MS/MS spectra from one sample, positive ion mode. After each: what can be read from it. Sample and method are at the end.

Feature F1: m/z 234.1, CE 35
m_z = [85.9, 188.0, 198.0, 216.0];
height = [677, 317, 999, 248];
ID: Tentative composition C9H16NO6+. This spectrum alone may not be enough to confirm it. Elutes at 1568 s.

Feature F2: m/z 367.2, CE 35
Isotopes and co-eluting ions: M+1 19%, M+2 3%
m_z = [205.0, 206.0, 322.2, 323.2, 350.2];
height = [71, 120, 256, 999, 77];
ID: Tentative composition C18H27N2O6+. This spectrum alone may not be enough to confirm it. Elutes at 1583 s.

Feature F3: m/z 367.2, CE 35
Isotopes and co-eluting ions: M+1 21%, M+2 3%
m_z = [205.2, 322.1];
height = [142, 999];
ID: Tentative composition C18H27N2O6+. This spectrum alone may not be enough to confirm it. Elutes at 1575 s.

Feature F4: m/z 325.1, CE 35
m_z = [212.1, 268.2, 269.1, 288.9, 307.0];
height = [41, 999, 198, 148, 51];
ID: Tentative composition C12H21O10+. This spectrum alone may not be enough to confirm it. Elutes at 1409 s.

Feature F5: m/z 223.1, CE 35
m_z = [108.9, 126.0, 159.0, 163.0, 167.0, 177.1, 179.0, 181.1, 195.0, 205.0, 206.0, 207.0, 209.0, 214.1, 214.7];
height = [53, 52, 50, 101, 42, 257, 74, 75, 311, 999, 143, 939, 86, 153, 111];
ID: Tentative composition C11H15N2O3+. This spectrum alone may not be enough to confirm it. Elutes at 1476 s.

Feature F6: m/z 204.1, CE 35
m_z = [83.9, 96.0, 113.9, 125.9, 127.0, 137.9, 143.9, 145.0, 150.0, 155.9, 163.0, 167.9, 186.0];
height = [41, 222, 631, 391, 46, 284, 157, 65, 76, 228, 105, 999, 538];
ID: Tentative composition C8H14NO5+. This spectrum alone may not be enough to confirm it. Elutes at 1562 s.

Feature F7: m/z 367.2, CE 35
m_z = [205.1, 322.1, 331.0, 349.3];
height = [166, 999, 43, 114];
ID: Tentative composition C18H27N2O6+. This spectrum alone may not be enough to confirm it. Elutes at 1572 s.
Structure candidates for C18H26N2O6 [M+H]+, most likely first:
  CN(C)CCc1c[nH]c2ccc(OC3OC(CO)C(O)C(O)C3O)cc12 (31%)
  CN(C)CCc1c[nH]c2cc(OC3OC(CO)C(O)C(O)C3O)ccc12 (11%)
  CN(C)CCc1c[nH]c2cccc(OC3(CO)OC(CO)C(O)C3O)c12 (3%)
  other (55%)

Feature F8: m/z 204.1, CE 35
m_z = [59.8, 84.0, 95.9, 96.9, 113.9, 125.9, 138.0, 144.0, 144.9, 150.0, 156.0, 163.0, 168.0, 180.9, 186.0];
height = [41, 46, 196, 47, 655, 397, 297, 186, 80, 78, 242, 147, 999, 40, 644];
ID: Tentative composition C8H14NO5+. This spectrum alone may not be enough to confirm it. Elutes at 1551 s.

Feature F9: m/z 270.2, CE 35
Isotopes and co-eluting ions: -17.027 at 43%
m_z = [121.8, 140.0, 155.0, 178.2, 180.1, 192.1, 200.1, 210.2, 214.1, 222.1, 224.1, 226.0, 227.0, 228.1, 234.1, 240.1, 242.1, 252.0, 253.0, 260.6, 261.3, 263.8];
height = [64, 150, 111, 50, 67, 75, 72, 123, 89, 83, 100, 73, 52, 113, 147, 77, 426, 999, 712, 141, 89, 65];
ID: Tentative composition C10H24NO7+. This spectrum alone may not be enough to confirm it. Elutes at 1462 s.

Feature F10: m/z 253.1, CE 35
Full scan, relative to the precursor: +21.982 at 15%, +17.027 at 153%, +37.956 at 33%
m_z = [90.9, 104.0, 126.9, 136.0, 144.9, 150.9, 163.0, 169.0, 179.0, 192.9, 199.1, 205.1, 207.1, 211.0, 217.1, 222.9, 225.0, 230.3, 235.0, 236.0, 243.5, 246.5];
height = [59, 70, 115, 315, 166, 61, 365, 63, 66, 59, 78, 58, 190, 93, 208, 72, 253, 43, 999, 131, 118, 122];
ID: Tentative composition C10H21O7+. This spectrum alone may not be enough to confirm it. Elutes at 1557 s.

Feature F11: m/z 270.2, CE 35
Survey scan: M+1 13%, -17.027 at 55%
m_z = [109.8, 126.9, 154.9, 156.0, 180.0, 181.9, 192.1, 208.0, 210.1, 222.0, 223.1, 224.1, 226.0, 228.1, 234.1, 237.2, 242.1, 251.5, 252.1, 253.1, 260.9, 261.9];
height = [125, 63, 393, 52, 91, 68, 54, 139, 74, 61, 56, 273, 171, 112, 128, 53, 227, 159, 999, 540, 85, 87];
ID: Tentative composition C10H24NO7+. This spectrum alone may not be enough to confirm it. Elutes at 1553 s.

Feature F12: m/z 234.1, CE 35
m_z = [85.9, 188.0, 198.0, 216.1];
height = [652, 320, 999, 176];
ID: Tentative composition C9H16NO6+. This spectrum alone may not be enough to confirm it. Elutes at 1562 s.

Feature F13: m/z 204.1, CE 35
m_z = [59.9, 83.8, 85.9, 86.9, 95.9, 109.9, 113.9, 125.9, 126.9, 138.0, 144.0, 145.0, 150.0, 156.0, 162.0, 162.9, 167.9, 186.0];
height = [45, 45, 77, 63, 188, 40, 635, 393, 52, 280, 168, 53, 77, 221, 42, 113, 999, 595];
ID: Tentative composition C8H14NO5+. This spectrum alone may not be enough to confirm it. Elutes at 1507 s.

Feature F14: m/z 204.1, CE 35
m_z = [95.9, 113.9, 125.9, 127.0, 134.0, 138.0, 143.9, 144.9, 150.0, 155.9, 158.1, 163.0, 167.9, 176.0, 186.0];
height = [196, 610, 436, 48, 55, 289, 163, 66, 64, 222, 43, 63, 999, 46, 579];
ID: Tentative composition C8H14NO5+. This spectrum alone may not be enough to confirm it. Elutes at 1452 s.

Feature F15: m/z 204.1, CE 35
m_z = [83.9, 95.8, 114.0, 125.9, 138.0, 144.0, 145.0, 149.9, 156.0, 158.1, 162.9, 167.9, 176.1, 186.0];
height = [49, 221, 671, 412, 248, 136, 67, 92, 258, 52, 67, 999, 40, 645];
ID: Tentative composition C8H14NO5+. This spectrum alone may not be enough to confirm it. Elutes at 1403 s.

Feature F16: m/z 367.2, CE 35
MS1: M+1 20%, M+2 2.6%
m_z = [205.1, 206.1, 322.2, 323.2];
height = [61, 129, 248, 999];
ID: Tentative composition C18H27N2O6+. This spectrum alone may not be enough to confirm it. Elutes at 1579 s.

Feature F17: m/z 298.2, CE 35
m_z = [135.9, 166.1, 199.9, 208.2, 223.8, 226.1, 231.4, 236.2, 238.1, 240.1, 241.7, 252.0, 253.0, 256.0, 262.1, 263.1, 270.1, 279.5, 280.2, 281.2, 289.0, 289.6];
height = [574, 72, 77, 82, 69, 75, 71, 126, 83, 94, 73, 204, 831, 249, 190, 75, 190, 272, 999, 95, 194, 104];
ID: Tentative composition C12H28NO7+. This spectrum alone may not be enough to confirm it. Elutes at 1526 s.

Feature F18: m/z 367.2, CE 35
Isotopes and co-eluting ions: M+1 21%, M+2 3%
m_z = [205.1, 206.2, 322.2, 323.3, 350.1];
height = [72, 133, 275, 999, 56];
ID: Tentative composition C18H27N2O6+. This spectrum alone may not be enough to confirm it. Elutes at 1576 s.

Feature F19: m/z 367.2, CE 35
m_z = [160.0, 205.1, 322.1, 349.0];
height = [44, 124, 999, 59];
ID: Tentative composition C18H27N2O6+. This spectrum alone may not be enough to confirm it. Elutes at 1482 s.

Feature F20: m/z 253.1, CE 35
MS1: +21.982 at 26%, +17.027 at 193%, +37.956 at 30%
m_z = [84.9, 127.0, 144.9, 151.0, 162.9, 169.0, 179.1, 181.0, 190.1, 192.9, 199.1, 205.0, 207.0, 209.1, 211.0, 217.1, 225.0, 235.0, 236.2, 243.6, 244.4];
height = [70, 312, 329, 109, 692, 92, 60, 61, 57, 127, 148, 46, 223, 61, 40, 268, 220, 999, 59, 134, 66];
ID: Tentative composition C10H21O7+. This spectrum alone may not be enough to confirm it. Elutes at 1515 s.

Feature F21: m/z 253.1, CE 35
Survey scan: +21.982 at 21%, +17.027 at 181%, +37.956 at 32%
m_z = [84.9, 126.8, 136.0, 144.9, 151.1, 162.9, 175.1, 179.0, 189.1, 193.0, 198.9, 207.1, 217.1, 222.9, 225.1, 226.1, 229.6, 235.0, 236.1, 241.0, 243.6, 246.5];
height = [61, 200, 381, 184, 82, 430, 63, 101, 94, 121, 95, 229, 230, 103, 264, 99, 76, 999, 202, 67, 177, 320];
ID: Tentative composition C10H21O7+. This spectrum alone may not be enough to confirm it. Elutes at 1554 s.

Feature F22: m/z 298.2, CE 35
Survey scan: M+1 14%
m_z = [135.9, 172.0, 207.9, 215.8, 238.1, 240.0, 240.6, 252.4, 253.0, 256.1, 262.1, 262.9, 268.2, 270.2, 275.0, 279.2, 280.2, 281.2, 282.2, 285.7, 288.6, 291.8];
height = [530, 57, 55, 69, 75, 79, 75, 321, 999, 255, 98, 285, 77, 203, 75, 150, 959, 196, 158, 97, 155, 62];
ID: Tentative composition C12H28NO7+. This spectrum alone may not be enough to confirm it. Elutes at 1522 s.

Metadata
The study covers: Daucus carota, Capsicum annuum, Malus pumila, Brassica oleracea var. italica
Mass spectrometer: LTQ-FT (Thermo Fisher Scientific)
Sample metadata: tissue: peeled fruit; organism: Citrus unshiu; isolate: KDRI2022_SE62_KP010
Project: LC-MS analysis of 15 vegetables and fruits
